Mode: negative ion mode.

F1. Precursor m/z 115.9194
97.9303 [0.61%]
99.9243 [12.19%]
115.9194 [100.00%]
Likely inorganic or metal-containing ion. This scan alone may not settle the call. Confidence 0.78. Eluted at 25.6 min. CE 21.5.

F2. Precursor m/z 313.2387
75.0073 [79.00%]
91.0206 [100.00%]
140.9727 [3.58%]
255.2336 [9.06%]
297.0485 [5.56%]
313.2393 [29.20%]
Ion C18H33O4-, likely [M-H]- of C18H34O4; structure open. Some main peaks are unassigned, so the spectrum may be mixed. The spectrum may be mixed. Eluted at 25.7 min. CE 21.5.

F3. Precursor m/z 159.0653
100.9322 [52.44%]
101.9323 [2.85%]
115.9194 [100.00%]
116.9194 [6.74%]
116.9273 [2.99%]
Likely inorganic or metal-containing ion. Confidence 0.80. The spectrum may be mixed. Eluted at 25.6 min. CE 21.5.

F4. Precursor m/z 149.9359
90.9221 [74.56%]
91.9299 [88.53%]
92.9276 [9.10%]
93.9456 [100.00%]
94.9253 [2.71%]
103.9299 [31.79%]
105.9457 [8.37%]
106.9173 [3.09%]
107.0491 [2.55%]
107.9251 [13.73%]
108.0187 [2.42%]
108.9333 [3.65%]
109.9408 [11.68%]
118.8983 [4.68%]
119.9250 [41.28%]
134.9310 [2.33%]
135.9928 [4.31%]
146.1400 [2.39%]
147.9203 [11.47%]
Likely inorganic or metal-containing ion. Confidence 0.80. Eluted at 25.5 min. CE 21.5.

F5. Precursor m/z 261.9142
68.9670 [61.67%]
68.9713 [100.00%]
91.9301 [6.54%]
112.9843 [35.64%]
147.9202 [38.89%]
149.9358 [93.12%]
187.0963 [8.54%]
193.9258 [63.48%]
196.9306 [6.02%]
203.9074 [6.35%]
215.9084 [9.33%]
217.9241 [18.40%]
Likely inorganic or metal-containing ion. Confidence 0.80. Eluted at 25.6 min. CE 21.5.

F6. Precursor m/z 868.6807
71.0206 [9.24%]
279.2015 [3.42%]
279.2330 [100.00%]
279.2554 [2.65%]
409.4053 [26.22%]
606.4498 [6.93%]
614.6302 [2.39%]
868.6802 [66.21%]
Best ion formula, uncertain: C50H95NO8P-. Eluted at 25.8 min. CE 21.5.
Annotated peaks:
- 279.2330 C18H31O2-
- 409.4053 C27H53O2-
- 606.4498 C32H65NO7P-
- 868.6802 precursor

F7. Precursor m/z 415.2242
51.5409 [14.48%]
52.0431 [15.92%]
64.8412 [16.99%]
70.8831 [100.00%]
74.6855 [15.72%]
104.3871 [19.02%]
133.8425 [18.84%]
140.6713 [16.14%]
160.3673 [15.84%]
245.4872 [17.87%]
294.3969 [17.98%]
Best ion formula, uncertain: C23H31N2O5-. Another ion of the same compound would help confirm this. Some main peaks are unassigned, so the spectrum may be mixed. Eluted at 25.6 min. CE 21.5.

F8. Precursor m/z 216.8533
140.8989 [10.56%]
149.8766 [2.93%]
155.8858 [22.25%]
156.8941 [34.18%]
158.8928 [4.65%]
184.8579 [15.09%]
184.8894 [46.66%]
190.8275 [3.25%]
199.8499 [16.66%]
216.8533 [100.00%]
Likely inorganic or metal-containing ion. Confidence 0.80. The spectrum may be mixed. Eluted at 25.6 min. CE 21.5.

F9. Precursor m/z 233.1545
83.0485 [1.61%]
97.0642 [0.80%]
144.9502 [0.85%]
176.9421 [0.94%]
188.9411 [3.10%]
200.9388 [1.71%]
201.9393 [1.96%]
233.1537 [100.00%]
Likely inorganic or metal-containing ion. This scan alone may not settle the call. Confidence 0.78. Eluted at 25.6 min. CE 21.5.

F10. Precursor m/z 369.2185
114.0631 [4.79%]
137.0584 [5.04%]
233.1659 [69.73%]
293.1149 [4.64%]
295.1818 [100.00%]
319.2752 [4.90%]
The ion is C22H29N2O3-. This scan alone may not settle the call. Confidence 0.92. Eluted at 25.6 min. CE 21.5.
Annotated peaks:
- 233.1659 C14H21N2O-
- 295.1818 C19H23N2O- (loss of C3H6O2)

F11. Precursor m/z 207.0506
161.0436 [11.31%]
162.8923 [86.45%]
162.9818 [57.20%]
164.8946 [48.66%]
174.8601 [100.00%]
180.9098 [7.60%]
Likely inorganic or metal-containing ion. Confidence 0.80. The spectrum may be mixed. Eluted at 25.6 min. CE 21.5.

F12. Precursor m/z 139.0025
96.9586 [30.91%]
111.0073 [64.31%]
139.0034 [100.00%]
Likely inorganic or metal-containing ion. This scan alone may not settle the call. Confidence 0.78. The spectrum may be mixed. Eluted at 25.6 min. CE 21.5.

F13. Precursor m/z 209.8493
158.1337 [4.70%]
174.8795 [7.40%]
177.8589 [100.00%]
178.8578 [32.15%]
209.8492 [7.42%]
Likely inorganic or metal-containing ion. Confidence 0.80. Eluted at 25.6 min. CE 21.5.

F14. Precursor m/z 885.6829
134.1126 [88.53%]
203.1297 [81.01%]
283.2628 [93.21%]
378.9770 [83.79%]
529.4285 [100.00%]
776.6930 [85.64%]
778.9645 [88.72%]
Best ion formula, uncertain: C54H93O9-. This scan alone may not settle the call. Eluted at 25.6 min. CE 21.5.

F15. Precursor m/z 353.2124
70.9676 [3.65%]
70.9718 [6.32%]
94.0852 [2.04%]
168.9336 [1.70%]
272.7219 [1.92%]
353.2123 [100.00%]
Best ion formula, uncertain: C23H29O3-. This scan alone may not settle the call. Eluted at 25.6 min. CE 21.5.

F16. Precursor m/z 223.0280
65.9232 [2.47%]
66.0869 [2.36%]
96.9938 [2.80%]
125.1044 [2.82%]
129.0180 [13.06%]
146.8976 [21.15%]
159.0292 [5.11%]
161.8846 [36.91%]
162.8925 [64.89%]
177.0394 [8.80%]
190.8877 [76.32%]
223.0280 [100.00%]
Likely inorganic or metal-containing ion. Confidence 0.80. The spectrum may be mixed. Eluted at 25.7 min. CE 21.5.

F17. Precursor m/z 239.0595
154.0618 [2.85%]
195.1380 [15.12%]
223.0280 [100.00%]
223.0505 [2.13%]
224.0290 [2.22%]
Ranked ion formulas (unconfirmed): C11H12ClN2O2-, score 0.25; C8H15O6S-, score 0.13. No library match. Eluted at 25.7 min. CE 21.5.

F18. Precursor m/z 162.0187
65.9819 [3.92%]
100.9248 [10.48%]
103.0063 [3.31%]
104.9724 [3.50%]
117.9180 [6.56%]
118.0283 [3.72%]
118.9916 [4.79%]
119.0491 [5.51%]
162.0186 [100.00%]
Likely inorganic or metal-containing ion. This scan alone may not settle the call. Confidence 0.78. The spectrum may be mixed. Eluted at 25.6 min. CE 21.5.

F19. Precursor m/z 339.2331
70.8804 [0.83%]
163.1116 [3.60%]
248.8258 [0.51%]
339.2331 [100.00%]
Best ion formula, uncertain: C23H31O2-. Eluted at 25.7 min. CE 21.5.

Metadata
Organism or sample type: Solanum lycopersicum
MS platform: Thermo Q Exactive Plus Orbitrap
Preparation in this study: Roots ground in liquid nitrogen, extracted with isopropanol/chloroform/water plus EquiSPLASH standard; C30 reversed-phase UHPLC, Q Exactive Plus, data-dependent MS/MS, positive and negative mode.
Method: C30 reversed phase, negative mode
Strain: Moneymaker
Treatment: hypoxia (48 h waterlogging)
Extract: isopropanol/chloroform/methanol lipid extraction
Material: roots
Dataset: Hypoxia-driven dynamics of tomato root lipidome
